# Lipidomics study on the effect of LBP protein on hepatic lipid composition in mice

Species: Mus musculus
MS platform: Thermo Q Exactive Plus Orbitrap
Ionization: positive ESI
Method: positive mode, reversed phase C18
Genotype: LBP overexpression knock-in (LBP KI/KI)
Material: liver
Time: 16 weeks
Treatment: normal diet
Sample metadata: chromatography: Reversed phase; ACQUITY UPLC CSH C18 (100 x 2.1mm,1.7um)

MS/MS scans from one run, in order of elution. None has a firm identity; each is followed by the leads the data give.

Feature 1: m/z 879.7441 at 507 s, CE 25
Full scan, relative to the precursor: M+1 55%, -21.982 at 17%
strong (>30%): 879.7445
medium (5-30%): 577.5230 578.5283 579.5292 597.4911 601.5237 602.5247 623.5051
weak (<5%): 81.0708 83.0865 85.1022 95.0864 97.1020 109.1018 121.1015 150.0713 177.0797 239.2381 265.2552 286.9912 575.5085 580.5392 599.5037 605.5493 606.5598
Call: Ion formula C55H100NaO6+; adduct and structure open. A better scan would help confirm this.
Peaks: 879.7445 = precursor | 623.5051 = C39H68NaO4+ | 575.5085 = C37H67O4+ | 265.2552 = C18H33O+ | 239.2381 = C16H31O+ | 121.1015 = C9H13+ | 109.1018 = C8H13+ | 97.1020 = C7H13+ | 95.0864 = C7H11+ | 85.1022 = C6H13+ | 83.0865 = C6H11+ | 81.0708 = C6H9+

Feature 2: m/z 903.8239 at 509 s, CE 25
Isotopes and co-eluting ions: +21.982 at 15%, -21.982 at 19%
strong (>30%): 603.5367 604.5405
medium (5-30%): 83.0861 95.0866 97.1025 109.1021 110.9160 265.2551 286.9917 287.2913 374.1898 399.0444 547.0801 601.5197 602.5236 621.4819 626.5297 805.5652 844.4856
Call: Ion formula C57H108NO6+; adduct and structure open. What was isolated is the M+1 isotope of that ion.

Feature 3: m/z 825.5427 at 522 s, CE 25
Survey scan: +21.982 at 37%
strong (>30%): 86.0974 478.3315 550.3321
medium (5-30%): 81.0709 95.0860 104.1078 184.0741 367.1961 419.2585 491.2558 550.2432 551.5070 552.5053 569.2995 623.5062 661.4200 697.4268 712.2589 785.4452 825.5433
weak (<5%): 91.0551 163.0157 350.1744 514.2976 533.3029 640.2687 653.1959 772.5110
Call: Low-mass fragments fit 104.1078 C5H14NO+, 95.0860 C7H11+, 86.0974 C5H12N+, 81.0709 C6H9+.

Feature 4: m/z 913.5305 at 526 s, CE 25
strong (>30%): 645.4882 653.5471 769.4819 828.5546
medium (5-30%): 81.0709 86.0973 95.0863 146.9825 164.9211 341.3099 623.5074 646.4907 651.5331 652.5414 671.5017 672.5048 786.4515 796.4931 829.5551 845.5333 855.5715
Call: Low-mass fragments fit 95.0863 C7H11+, 86.0973 C5H12N+, 81.0709 C6H9+.

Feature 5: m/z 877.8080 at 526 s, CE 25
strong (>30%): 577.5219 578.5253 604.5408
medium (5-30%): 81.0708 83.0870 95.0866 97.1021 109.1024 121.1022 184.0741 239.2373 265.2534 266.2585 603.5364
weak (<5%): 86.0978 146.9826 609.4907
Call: Ion formula C55H106NO6+; adduct and structure open. What was isolated is the M+1 isotope of that ion.

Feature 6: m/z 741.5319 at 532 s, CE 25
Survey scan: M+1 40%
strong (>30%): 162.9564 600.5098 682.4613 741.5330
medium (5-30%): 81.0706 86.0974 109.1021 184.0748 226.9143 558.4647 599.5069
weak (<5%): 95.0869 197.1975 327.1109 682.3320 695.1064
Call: Precursor loses C3H9N to 682.4613. Low-mass fragments fit 109.1021 C8H13+, 86.0974 C5H12N+, 81.0706 C6H9+.

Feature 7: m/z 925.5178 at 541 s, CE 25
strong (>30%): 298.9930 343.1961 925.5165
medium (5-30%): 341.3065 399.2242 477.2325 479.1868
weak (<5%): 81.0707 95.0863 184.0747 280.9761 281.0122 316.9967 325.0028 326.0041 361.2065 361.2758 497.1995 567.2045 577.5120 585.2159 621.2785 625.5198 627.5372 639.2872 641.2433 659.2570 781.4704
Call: Low-mass fragments fit 95.0863 C7H11+, 81.0707 C6H9+.

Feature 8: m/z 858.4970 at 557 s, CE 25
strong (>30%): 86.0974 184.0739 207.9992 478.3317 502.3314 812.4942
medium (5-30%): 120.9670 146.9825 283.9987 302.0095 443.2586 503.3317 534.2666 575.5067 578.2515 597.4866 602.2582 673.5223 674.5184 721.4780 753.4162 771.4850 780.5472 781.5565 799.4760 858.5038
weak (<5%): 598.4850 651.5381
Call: Precursor loses CH2O2 to 812.4942. Low-mass fragments fit 86.0974 C5H12N+.

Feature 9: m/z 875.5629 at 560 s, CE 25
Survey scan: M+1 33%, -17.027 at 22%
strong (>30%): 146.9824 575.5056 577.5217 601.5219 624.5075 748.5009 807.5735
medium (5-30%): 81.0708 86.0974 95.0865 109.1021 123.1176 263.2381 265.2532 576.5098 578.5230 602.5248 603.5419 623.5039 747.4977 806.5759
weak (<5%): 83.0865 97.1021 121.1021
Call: Low-mass fragments fit 123.1176 C9H15+, 109.1021 C8H13+, 95.0865 C7H11+, 86.0974 C5H12N+, 81.0708 C6H9+.

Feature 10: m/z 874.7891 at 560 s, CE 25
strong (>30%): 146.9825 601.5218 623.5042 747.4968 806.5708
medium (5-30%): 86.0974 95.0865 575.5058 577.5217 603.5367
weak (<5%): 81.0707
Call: Best ion formula, uncertain: C55H104NO6+. Much of the strong signal is not assigned to this ion. The spectrum may be mixed.

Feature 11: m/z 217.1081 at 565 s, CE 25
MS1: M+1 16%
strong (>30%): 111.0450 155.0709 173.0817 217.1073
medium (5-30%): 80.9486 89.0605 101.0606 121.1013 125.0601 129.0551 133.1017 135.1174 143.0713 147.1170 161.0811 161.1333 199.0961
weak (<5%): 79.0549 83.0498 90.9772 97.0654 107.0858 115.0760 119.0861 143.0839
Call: Low-mass fragments fit 143.0713 C7H11O3+, 111.0450 C6H7O2+, 101.0606 C5H9O2+, 97.0654 C6H9O+, 89.0605 C4H9O2+, 83.0498 C5H7O+.

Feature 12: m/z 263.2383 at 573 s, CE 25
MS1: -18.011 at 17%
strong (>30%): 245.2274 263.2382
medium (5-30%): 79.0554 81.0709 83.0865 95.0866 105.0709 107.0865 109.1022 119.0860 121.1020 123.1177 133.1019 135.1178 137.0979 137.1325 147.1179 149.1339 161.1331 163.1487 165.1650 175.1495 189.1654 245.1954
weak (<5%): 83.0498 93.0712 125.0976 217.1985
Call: Ion formula C18H31O+; adduct and structure open.
Peaks: 263.2382 = precursor | 189.1654 = C14H21+ loss of C4H10O | 175.1495 = C13H19+ loss of C5H12O | 165.1650 = C12H21+ loss of C6H10O | 163.1487 = C12H19+ | 161.1331 = C12H17+ | 149.1339 = C11H17+ | 147.1179 = C11H15+ | 137.0979 = C9H13O+ | 135.1178 = C10H15+ | 133.1019 = C10H13+ | 125.0976 = C8H13O+ | 123.1177 = C9H15+ | 121.1020 = C9H13+ | 119.0860 = C9H11+ | 109.1022 = C8H13+ | 107.0865 = C8H11+ | 105.0709 = C8H9+ | 95.0866 = C7H11+ | 93.0712 = C7H9+ | 83.0865 = C6H11+ | 83.0498 = C5H7O+ | 81.0709 = C6H9+ | 79.0554 = C6H7+

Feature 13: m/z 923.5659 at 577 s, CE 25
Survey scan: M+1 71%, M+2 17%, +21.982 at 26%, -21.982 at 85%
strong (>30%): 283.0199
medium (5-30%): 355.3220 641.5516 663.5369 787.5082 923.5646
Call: Best ion formula, uncertain: C48H85NaO13P+.

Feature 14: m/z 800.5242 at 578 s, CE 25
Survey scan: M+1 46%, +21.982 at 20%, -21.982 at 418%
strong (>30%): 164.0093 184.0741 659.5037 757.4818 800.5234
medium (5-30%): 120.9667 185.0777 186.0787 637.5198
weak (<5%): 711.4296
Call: Ion formula C44H76NNaO8P+; adduct and structure open.

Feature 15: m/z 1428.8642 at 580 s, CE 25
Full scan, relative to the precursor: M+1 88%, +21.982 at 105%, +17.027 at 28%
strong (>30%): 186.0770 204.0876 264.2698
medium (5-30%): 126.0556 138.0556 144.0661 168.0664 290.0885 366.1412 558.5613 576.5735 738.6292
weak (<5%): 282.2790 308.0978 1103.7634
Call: [M+H]+ of C69H125N3O27; a weak lead is CCCCCCCCCCCCCC=CC(O)C(COC1OC(CO)C(OC2OC(CO)C(OC3OC(CO)C(O)C(O)C3NC(C)=O)C(OC3(C(=O)O)CC(O)C(NC(=O)CO)C(C(O)C(O)CO)O3)C2O)C(O)C1O)NC(=O)CCCCCCCCCCCCCCCCCCC or something close to it.
Structure candidates for C69H125N3O27 [M+H]+, most likely first: CCCCCCCCCCCCCC=CC(O)C(COC1OC(CO)C(OC2OC(CO)C(OC3OC(CO)C(O)C(O)C3NC(C)=O)C(OC3(C(=O)O)CC(O)C(NC(=O)CO)C(C(O)C(O)CO)O3)C2O)C(O)C1O)NC(=O)CCCCCCCCCCCCCCCCCCC, p=41% | none of these, p=59%
Peaks: 366.1412 = C14H24NO10+ | 290.0885 = C11H16NO8+ | 204.0876 = C8H14NO5+ | 186.0770 = C8H12NO4+ | 168.0664 = C8H10NO3+ | 144.0661 = C6H10NO3+ | 138.0556 = C7H8NO2+ | 126.0556 = C6H8NO2+

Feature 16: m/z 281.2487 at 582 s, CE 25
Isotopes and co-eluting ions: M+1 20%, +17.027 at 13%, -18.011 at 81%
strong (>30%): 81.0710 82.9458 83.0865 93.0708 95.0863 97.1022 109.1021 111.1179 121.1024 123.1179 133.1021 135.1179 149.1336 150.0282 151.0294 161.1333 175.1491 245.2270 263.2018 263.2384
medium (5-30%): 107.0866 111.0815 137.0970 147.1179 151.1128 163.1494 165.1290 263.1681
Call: Ion formula C18H33O2+; adduct and structure open.
Peaks: 263.2384 = C18H31O+ loss of H2O | 165.1290 = C11H17O+ | 163.1494 = C12H19+ | 151.1128 = C10H15O+ | 149.1336 = C11H17+ | 147.1179 = C11H15+ | 137.0970 = C9H13O+ | 135.1179 = C10H15+ | 133.1021 = C10H13+ | 123.1179 = C9H15+ | 121.1024 = C9H13+ | 111.1179 = C8H15+ | 111.0815 = C7H11O+ | 109.1021 = C8H13+ | 107.0866 = C8H11+ | 97.1022 = C7H13+ | 95.0863 = C7H11+ | 93.0708 = C7H9+ | 83.0865 = C6H11+ | 81.0710 = C6H9+

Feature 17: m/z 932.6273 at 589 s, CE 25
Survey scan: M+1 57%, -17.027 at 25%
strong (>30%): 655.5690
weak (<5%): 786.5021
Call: Ion formula C49H91NO13P+; adduct and structure open.

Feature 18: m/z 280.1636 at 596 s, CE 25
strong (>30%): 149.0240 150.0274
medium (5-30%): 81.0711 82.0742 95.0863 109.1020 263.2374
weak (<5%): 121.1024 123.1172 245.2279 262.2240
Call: [M+H]+ of C16H22O4; a weak lead is 2-O-butan-2-yl 1-O-butyl benzene-1,2-dicarboxylate, CCCCOC(=O)c1ccccc1C(=O)OC(C)CC or something close to it. Class: Benzene and substituted derivatives. What was isolated is the M+1 isotope of that ion.

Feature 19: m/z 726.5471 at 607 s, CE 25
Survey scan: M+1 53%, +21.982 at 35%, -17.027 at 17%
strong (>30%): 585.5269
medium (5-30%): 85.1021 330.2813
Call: Ion formula C41H77NO7P+; adduct and structure open.
